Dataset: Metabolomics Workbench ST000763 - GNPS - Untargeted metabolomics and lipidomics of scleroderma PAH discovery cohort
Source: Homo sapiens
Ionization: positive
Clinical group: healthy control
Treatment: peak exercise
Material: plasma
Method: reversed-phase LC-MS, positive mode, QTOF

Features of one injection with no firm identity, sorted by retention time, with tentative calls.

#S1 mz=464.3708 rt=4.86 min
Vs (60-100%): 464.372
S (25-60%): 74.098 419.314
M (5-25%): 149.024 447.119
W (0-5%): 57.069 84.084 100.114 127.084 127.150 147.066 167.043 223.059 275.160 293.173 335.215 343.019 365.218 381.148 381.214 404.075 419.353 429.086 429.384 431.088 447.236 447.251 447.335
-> Tentative composition C28H50NO4+. This scan alone may not settle the call.

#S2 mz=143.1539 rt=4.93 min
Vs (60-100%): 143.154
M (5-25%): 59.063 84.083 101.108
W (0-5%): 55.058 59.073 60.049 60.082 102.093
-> Ion C8H19N2+, likely [M+H]+ of C8H18N2; structure open.

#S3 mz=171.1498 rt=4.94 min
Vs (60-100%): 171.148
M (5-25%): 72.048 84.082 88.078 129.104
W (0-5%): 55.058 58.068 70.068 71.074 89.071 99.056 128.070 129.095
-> Composition C9H19N2O+; not identified further.

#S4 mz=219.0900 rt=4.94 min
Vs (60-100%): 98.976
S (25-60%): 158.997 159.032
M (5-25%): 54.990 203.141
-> Likely metal adduct ion.

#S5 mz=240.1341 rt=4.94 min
Vs (60-100%): 240.133 [C11H18N3O3+ (precursor)]
S (25-60%): 85.040 [C3H5N2O+] 127.087 [C6H11N2O+]
M (5-25%): 198.088 [C8H12N3O3+ (C3H6 lost)]
W (0-5%): 103.038 105.072 149.017 156.074 197.148 223.114
-> Tentative composition C11H18N3O3+.

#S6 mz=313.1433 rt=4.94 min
Vs (60-100%): 91.055 [C7H7+] 149.023 [C8H5O3+]
S (25-60%): 205.084 313.143 [C19H21O4+ (precursor)]
M (5-25%): 271.947
W (0-5%): 65.039 296.211
-> [M+H]+ of C19H20O4; probably Benzyl butyl phthalate, CCCCOC(=O)c1ccccc1C(=O)OCc1ccccc1 or a near isomer.
Structure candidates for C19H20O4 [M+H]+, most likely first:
0.45 Benzyl butyl phthalate, CCCCOC(=O)c1ccccc1C(=O)OCc1ccccc1
0.55 not listed

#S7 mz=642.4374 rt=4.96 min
Vs (60-100%): 625.412 [C38H57O7+ (NH3 lost)] 642.437 [C38H60NO7+ (precursor)]
M (5-25%): 105.070 [C8H9+]
W (0-5%): 119.084 129.055 239.232 328.244 357.268 369.355 385.286 385.301 505.346 519.319 583.397 601.461 625.309 625.339
-> Tentative composition C38H60NO7+.
Structure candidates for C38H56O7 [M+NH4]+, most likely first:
0.10 CCCCCCCCCCCCCCCC(=O)OCC(O)C1OC(c2ccc(C)cc2)OC2COC(c3ccc(C)cc3)OC21 (in silico)
0.90 not listed

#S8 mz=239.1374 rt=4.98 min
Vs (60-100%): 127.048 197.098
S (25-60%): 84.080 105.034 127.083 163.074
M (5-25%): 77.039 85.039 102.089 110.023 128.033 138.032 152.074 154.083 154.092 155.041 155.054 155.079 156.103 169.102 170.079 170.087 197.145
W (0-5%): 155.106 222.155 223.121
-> Small ions: 156.103 C8H14NO2+, 85.039 C3H5N2O+, 84.080 C5H10N+. Possible markers: 84.080 (lysine or pipecolate immonium).

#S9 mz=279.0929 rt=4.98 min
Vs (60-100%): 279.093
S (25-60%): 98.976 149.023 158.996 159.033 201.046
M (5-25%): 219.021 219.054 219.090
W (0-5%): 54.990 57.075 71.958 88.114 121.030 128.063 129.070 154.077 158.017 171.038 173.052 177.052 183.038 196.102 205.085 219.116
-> Composition C18H16OP+; not identified further. Some main peaks are unassigned, so the spectrum may be mixed.

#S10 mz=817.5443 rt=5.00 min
Vs (60-100%): 817.545 [C48H73N4O7+ (precursor)]
S (25-60%): 688.392 744.454
M (5-25%): 163.111 [C11H15O+] 179.106 219.174 [C15H23O+] 364.186 [C18H26N3O5+] 470.227 [C25H32N3O6+] 526.291 [C29H40N3O6+] 582.351 [C33H48N3O6+] 632.334 [C36H46N3O7+] 800.518 [C48H70N3O7+ (NH3 lost)]
W (0-5%): 184.073 308.122 346.175 416.189 452.217 475.258 503.293 508.281 576.269 [C32H38N3O7+] 614.313 670.383 697.525 713.481 713.506 757.532 759.586
-> Tentative composition C48H73N4O7+. This scan alone may not settle the call.

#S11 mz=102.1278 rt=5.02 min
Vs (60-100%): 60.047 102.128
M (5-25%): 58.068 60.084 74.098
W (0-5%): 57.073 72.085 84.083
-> Tentative composition C6H16N+.

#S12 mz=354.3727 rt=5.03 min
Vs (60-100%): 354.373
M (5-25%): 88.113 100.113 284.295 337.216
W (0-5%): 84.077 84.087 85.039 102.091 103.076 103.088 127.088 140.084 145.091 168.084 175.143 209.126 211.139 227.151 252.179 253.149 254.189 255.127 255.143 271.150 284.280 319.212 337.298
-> Tentative composition C23H48NO+.

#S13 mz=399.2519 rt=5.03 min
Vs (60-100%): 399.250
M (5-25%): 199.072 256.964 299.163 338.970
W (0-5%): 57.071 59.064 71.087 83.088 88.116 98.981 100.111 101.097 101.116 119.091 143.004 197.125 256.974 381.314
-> Tri(butoxyethyl)phosphate, CCCCOCCOP(=O)(OCCOCCCC)OCCOCCCC or a close isomer (C18H39O7P, [M+H]+).

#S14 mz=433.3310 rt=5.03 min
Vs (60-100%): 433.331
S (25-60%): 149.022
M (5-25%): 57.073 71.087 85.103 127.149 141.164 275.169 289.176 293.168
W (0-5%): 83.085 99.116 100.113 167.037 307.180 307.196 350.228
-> Composition C27H45O4+; not identified further. This scan alone may not settle the call.

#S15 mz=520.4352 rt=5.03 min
Vs (60-100%): 88.112 [C5H14N+]
S (25-60%): 88.076 [C4H10NO+] 100.113 [C6H14N+] 503.288 503.305
M (5-25%): 101.116 109.095 133.079 184.073 369.337 [C23H45O3+] 391.202 421.262 447.258 503.331
W (0-5%): 177.122 503.239
-> Tentative composition C30H59NNaO4+. This ion alone may not settle the call.

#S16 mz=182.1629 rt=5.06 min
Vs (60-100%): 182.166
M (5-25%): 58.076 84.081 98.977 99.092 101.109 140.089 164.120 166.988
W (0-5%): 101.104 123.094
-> Unknown.

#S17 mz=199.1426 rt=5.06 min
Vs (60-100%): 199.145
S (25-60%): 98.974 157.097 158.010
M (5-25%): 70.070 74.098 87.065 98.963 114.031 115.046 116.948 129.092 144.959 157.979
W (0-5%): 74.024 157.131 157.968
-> Small ions: 74.024 C2H4NO2+.

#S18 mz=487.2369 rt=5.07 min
Vs (60-100%): 417.160 [C19H31O6P2+ (C5H10 lost)]
S (25-60%): 487.235 [C24H41O6P2+ (precursor)]
M (5-25%): 147.022 361.100
W (0-5%): 117.011 147.117 159.023 165.032 210.986 210.998 229.001 305.029 305.049
-> Ion C24H41O6P2+, likely [M+H]+ of C24H40O6P2; structure open.
Structure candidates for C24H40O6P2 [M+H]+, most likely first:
0.20 CC(C)(C)COP1OCC2(CO1)COP(Oc1ccc(C(C)(C)C)cc1C(C)(C)C)OC2 (in silico)
0.80 not listed

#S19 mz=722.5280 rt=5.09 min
Vs (60-100%): 722.534 [C38H77NO9P+ (precursor)]
M (5-25%): 184.074 [C5H15NO4P+]
W (0-5%): 100.115 101.111 102.129 [C6H16N+] 468.368 621.307 704.517
-> Ion C38H77NO9P+, likely [M+H]+ of C38H76NO9P; structure open.
